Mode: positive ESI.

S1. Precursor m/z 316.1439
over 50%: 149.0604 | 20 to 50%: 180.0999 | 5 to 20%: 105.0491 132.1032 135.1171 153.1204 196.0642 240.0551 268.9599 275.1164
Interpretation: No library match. No confident formula. Fragments with one fitting formula: 135.1171 C10H15+, 132.1032 C6H14NO2+. RT = 4.6 min

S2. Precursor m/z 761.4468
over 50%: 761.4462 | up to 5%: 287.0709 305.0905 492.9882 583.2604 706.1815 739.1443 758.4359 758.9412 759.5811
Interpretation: The ion is C40H66NaO12+. Another ion of the same compound would help confirm this. RT = 4.6 min

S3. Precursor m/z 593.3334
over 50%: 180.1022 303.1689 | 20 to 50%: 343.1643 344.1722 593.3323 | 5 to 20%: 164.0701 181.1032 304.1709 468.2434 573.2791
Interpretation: [M+H]+ of C33H44N4O6; best candidate, uncertain: Urobilinogen, CCC1=C(C)C(Cc2[nH]c(Cc3[nH]c(CC4NC(=O)C(C)=C4CC)c(C)c3CCC(=O)O)c(CCC(=O)O)c2C)NC1=O. Class: Tetrapyrroles and derivatives. Confidence 0.61. RT = 4.7 min.
Candidates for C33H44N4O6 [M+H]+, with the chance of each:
  Urobilinogen, CCC1=C(C)C(Cc2[nH]c(Cc3[nH]c(CC4NC(=O)C(C)=C4CC)c(C)c3CCC(=O)O)c(CCC(=O)O)c2C)NC1=O: 0.61
  CCC1=C(C)C(Cc2[nH]c(Cc3[nH]c(CC4NC(=O)C(CC)=C4C)c(C)c3CCC(=O)O)c(CCC(=O)O)c2C)NC1=O: 0.06
  other: 0.33
Peak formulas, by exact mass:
  164.0701: C9H10NO2+
  180.1022: C10H14NO2+
  593.3323: precursor

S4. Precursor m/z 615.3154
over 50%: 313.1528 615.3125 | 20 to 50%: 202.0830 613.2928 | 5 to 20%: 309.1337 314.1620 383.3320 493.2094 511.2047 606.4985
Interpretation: Likely formula C33H44N4O6 ([M+Na]+, ion C33H44N4NaO6+). A better scan would help confirm this. Confidence 0.71. RT = 4.7 min.
Candidates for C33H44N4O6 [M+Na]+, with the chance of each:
  Urobilinogen, CCC1=C(C)C(Cc2[nH]c(Cc3[nH]c(CC4NC(=O)C(C)=C4CC)c(C)c3CCC(=O)O)c(CCC(=O)O)c2C)NC1=O: 0.29
  other: 0.71

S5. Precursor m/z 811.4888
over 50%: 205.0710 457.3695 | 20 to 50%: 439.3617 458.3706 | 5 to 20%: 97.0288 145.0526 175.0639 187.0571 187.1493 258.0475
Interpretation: Tentative composition C43H71O14+. Confidence 0.55. RT = 4.7 min.
Peak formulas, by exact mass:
  97.0288: C5H5O2+
  187.1493: C14H19+
  205.0710: C8H13O6+
  439.3617: C30H47O2+
  457.3695: C30H49O3+

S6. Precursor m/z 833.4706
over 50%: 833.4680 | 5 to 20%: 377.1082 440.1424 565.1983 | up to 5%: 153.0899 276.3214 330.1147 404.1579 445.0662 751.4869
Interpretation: Tentative composition C43H70NaO14+. A better scan would help confirm this. RT = 4.7 min

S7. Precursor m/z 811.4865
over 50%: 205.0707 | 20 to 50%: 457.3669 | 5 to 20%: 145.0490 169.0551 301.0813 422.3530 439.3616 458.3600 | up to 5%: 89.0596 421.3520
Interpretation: Tentative composition C43H71O14+. Confidence 0.80. RT = 4.8 min.
Peak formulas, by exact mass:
  89.0596: C4H9O2+
  145.0490: C6H9O4+
  205.0707: C8H13O6+
  421.3520: C23H49O6+
  439.3616: C30H47O2+
  457.3669: C30H49O3+

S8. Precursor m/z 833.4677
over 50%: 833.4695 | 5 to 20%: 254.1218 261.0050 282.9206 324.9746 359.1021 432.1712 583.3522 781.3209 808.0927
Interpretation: Tentative composition C43H70NaO14+. A better scan would help confirm this. RT = 4.8 min

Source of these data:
Source: Homo sapiens
Instrument: impact
Sample: material: feces; clinical group: healthy; method: C18 reverse phase, ESI positive, Maxis Impact HD; time: day 18; extract: ethanol-water (9:1)
Title: Malawi Legume Study
